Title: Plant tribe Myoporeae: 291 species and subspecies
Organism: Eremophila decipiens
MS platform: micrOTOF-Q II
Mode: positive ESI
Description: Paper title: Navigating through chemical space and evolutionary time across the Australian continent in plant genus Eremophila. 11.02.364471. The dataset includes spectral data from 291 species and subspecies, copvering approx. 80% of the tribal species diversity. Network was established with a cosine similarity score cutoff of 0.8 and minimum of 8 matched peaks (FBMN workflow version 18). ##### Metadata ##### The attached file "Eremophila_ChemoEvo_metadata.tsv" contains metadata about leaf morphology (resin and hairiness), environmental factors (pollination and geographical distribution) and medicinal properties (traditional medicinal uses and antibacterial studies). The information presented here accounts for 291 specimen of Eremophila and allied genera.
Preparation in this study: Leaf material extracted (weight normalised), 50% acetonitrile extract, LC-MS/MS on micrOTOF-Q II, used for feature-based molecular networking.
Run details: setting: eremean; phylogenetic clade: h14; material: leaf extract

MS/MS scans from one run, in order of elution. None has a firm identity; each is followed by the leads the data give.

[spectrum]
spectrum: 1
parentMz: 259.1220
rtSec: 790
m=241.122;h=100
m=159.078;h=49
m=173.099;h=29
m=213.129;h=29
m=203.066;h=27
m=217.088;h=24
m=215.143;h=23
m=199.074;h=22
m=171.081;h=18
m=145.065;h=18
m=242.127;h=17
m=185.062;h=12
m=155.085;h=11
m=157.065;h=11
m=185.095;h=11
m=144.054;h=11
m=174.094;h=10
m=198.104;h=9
Reads as calcium adduct ion (CaC12H22NONa+).

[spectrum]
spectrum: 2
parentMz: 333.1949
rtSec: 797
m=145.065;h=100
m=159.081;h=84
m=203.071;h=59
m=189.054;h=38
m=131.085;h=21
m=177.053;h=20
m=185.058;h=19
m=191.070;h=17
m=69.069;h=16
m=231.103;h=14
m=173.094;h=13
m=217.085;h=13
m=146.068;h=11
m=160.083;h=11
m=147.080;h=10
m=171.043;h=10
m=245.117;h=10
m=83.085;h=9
Reads as calcium adduct ion (CaC18H31NO2+).

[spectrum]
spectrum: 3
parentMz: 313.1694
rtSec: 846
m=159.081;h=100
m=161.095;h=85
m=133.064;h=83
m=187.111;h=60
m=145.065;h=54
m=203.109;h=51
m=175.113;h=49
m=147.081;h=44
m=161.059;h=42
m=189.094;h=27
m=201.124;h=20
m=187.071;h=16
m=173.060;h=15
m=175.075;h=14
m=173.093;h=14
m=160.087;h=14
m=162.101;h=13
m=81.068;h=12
Reads as calcium adduct ion (CaC15H29O4+).

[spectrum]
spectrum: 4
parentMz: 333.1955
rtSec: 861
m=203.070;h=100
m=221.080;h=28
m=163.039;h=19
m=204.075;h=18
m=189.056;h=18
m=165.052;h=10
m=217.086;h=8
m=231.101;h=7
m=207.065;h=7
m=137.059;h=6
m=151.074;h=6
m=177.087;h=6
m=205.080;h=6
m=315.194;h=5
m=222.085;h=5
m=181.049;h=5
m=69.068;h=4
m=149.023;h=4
Likely metal adduct ion.

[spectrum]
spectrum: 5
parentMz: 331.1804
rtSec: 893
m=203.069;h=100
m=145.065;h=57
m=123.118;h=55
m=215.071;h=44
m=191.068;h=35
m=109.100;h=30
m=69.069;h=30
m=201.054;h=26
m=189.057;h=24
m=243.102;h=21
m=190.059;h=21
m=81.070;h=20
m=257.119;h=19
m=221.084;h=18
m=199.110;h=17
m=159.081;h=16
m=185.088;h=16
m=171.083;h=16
Reads as calcium adduct ion (CaC13H32O5Na+).

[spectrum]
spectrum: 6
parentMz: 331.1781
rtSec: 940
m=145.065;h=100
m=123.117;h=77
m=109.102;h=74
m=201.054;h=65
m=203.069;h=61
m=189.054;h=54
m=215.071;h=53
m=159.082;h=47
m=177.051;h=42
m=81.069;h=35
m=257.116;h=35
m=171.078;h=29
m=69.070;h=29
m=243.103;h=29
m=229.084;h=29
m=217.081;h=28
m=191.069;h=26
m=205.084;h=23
Reads as calcium adduct ion (CaC13H32O5Na+).

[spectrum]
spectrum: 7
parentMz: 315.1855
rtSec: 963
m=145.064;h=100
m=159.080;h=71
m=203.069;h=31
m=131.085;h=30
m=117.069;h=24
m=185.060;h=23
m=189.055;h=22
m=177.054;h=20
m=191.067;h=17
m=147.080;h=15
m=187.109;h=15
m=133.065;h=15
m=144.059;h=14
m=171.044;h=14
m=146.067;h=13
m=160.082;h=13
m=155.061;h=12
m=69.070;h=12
Reads as calcium adduct ion (CaC15H31O4+).

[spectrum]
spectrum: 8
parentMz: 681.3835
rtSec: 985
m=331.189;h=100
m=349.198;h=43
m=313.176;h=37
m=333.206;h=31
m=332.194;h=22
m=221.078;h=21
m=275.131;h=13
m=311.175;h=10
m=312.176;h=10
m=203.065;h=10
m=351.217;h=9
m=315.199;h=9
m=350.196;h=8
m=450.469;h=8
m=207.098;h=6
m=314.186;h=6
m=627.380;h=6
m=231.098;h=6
Best ion formula, uncertain: C36H57O12+.

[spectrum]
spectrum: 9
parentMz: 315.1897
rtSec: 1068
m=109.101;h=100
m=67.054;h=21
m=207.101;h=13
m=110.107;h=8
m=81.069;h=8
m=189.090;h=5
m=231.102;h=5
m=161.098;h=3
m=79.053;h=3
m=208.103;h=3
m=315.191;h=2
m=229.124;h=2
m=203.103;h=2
Best ion formula, uncertain: C20H27O3+.

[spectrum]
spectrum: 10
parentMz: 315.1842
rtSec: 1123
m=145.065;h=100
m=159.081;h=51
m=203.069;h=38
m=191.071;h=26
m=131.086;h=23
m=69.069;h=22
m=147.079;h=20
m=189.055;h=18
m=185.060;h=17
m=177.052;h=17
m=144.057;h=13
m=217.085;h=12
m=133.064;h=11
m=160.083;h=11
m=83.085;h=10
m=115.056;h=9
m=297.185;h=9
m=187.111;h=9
Reads as calcium adduct ion (CaC15H31O4+).

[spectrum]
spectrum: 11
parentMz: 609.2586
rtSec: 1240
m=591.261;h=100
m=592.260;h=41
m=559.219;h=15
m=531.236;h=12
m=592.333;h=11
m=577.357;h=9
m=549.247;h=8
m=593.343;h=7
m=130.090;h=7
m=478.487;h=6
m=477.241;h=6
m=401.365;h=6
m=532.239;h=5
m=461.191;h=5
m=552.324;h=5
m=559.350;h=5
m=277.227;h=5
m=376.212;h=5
Best ion formula, uncertain: C32H42NaO10+. This scan alone may not settle the call.

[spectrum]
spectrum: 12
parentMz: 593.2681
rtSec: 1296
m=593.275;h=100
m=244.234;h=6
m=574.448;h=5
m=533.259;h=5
Best ion formula, uncertain: C32H42NaO9+. This scan alone may not settle the call.

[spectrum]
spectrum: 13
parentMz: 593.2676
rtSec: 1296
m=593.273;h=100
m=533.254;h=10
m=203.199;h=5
Best ion formula, uncertain: C32H42NaO9+. This scan alone may not settle the call.

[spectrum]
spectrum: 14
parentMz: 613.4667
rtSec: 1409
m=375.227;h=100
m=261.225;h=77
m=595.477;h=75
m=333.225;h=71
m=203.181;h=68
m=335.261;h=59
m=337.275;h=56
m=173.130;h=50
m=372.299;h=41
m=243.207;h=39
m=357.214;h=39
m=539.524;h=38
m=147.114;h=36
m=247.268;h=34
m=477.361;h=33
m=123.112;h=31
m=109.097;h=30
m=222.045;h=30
Best ion formula, uncertain: C35H65O8+. This scan alone may not settle the call.

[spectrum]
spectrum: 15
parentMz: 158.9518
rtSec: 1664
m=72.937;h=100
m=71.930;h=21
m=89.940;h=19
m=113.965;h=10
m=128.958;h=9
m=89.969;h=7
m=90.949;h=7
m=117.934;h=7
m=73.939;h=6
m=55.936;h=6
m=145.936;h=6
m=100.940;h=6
Likely inorganic or metal-containing ion.

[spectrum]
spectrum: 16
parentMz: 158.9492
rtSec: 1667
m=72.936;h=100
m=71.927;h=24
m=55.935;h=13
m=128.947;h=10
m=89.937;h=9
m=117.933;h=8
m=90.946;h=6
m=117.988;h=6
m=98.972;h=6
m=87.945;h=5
Likely inorganic or metal-containing ion.

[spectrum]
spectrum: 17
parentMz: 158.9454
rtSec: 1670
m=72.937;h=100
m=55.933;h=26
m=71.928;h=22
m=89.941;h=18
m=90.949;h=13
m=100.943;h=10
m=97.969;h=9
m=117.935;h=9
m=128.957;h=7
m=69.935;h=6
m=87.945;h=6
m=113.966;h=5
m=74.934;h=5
Likely inorganic or metal-containing ion.
